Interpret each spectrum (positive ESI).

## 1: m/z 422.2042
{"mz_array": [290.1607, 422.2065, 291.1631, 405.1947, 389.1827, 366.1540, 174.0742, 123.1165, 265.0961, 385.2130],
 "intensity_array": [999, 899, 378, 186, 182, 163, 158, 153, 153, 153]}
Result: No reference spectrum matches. Formula: undetermined. Precursor loses C5H8O4 to 290.1607. RT 2.8 min.

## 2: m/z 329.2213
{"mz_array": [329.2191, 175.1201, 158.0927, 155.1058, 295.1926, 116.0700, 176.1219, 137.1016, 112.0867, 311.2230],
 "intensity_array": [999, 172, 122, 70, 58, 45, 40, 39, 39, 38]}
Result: Best ion formula, uncertain: C15H29N4O4+. This scan alone may not settle the call. RT 2.8 min.
Peak assignments: m/z 112.0867 C5H10N3+ | m/z 116.0700 C5H10NO2+ | m/z 155.1058 C9H15O2+ | m/z 158.0927 C6H12N3O2+ | m/z 175.1201 C6H15N4O2+ | m/z 329.2191 C15H29N4O4+ precursor

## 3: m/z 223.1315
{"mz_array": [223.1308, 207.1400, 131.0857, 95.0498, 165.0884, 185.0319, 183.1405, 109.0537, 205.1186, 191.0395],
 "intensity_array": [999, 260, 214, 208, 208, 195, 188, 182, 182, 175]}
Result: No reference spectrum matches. Formula candidates: C13H19O3+ (score 0.26, explains 22%). RT 3.0 min.

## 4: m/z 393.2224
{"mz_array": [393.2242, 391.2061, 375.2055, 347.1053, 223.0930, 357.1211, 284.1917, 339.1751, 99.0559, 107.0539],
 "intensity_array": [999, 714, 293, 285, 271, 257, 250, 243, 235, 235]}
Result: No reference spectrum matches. Formula: undetermined. Low-mass fragments fit 99.0559 C4H7N2O+. RT 3.8 min.

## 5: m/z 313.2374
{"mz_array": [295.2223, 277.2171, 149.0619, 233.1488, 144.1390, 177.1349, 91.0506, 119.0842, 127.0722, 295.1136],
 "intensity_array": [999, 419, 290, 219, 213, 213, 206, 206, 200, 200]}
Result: Best ion formula, uncertain: C18H33O4+. This scan alone may not settle the call. Some main peaks are unassigned, so the spectrum may be mixed. RT 4.2 min.

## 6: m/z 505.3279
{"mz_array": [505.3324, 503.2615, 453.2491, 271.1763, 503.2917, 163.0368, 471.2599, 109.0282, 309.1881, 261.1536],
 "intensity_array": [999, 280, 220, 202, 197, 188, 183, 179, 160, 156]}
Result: Best ion formula, uncertain: C24H50NaO9+. This ion alone may not settle the call. Some main peaks are unassigned, so the spectrum may be mixed. RT 4.4 min.

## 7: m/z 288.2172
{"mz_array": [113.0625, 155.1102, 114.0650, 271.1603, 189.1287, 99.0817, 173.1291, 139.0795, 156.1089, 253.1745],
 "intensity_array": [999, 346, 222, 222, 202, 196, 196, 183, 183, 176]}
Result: Best ion formula, uncertain: C15H30NO4+. This scan alone may not settle the call. Some main peaks are unassigned, so the spectrum may be mixed. RT 4.6 min.

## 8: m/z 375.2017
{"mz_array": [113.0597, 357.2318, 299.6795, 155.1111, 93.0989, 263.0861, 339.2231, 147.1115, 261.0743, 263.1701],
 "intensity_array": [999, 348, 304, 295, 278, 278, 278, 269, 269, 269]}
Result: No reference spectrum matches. Formula: undetermined. Precursor loses HCl to 339.2231. Low-mass fragments fit 147.1115 C6H15N2O2+. RT 4.6 min.

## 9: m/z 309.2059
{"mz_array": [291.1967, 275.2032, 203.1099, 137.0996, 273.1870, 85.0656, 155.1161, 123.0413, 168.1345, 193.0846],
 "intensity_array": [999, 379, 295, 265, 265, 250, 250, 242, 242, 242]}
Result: Best ion formula, uncertain: C18H29O4+. Some main peaks are unassigned, so the spectrum may be mixed. RT 5.2 min.

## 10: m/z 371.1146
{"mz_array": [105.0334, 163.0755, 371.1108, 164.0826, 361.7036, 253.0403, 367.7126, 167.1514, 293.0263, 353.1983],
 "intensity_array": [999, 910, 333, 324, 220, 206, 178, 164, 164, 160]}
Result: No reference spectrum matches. Formula candidates: C19H20N2O4P+ (score 0.30, explains 53%). RT 6.1 min.

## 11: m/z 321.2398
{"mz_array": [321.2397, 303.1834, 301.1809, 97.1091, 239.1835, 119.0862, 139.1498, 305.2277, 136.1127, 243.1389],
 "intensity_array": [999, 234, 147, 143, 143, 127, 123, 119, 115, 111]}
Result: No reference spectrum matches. Formula: undetermined. Low-mass fragments fit 139.1498 C10H19+, 136.1127 C9H14N+. RT 6.2 min.

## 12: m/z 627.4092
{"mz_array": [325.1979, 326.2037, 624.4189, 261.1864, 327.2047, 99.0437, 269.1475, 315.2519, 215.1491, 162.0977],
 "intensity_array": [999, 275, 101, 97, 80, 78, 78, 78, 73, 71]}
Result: Likely formula C16H30O5 ([2M+Na]+, ion C32H60NaO10+). This ion alone may not settle the call. RT 6.7 min.
Peak assignments: m/z 99.0437 C5H7O2+ | m/z 261.1864 C17H25O2+ | m/z 315.2519 C18H35O4+

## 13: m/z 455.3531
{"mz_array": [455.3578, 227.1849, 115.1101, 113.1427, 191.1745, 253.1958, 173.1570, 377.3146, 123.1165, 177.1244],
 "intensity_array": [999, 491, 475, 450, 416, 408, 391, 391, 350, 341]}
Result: Best ion formula, uncertain: C30H47O3+. This scan alone may not settle the call. Some main peaks are unassigned, so the spectrum may be mixed. RT 7.9 min.

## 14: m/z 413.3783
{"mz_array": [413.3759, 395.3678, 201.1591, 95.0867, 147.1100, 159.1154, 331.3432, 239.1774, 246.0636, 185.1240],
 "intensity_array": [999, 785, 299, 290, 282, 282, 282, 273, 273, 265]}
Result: Best ion formula, uncertain: C29H49O+. Some main peaks are unassigned, so the spectrum may be mixed. RT 7.9 min.

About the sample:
Species named by the depositors: Homo sapiens
Instrument: maXis
Time: Week 11
Method: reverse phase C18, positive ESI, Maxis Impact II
Material: shirt swab
Title: Lululemon clothes study
Keywords: clothes, beauty
